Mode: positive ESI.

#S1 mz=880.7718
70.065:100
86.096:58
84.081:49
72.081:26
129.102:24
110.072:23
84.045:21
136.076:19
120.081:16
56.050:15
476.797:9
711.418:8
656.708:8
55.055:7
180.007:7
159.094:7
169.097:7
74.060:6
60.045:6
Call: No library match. No formula scored well. Low-mass fragments fit 169.097 C8H13N2O2+, 136.076 C8H10NO+, 110.072 C5H8N3+, 86.096 C5H12N+, 84.081 C5H10N+, 84.045 C4H6NO+, 74.060 C3H8NO+, 72.081 C4H10N+, 70.065 C4H8N+, 60.045 C2H6NO+, 56.050 C3H6N+, 55.055 C4H7+. It comes off at 337 s.

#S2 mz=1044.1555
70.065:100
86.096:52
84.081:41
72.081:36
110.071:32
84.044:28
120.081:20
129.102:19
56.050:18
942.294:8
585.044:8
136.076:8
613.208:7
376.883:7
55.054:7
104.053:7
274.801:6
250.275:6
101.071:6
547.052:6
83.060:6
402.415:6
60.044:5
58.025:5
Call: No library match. No formula scored well. Low-mass fragments fit 136.076 C8H10NO+, 110.071 C5H8N3+, 101.071 C4H9N2O+, 86.096 C5H12N+, 84.081 C5H10N+, 84.044 C4H6NO+, 83.060 C4H7N2+, 72.081 C4H10N+, 70.065 C4H8N+, 60.044 C2H6NO+, 56.050 C3H6N+, 55.054 C4H7+. It comes off at 340 s.

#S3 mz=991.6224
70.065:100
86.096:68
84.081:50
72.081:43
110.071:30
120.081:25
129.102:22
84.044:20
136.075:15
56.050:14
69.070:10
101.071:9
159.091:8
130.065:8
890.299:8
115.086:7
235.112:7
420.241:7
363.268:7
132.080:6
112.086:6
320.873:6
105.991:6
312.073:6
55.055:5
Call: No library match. No formula scored well. Low-mass fragments fit 159.091 C10H11N2+, 136.075 C8H10NO+, 130.065 C9H8N+, 115.086 C5H11N2O+, 112.086 C5H10N3+, 110.071 C5H8N3+, 101.071 C4H9N2O+, 86.096 C5H12N+, 84.081 C5H10N+, 84.044 C4H6NO+, 72.081 C4H10N+, 70.065 C4H8N+, 69.070 C5H9+, 56.050 C3H6N+. It comes off at 343 s.

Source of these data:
Sample origin: Mus musculus
Instrument: Q Exactive
Study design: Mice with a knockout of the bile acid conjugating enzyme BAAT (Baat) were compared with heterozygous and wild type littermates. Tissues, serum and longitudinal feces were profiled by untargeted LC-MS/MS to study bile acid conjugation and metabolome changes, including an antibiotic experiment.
Extract: 70% methanol
Material: feces
Genotype: Baat knockout
Study: BAAT knockout mouse metabolome
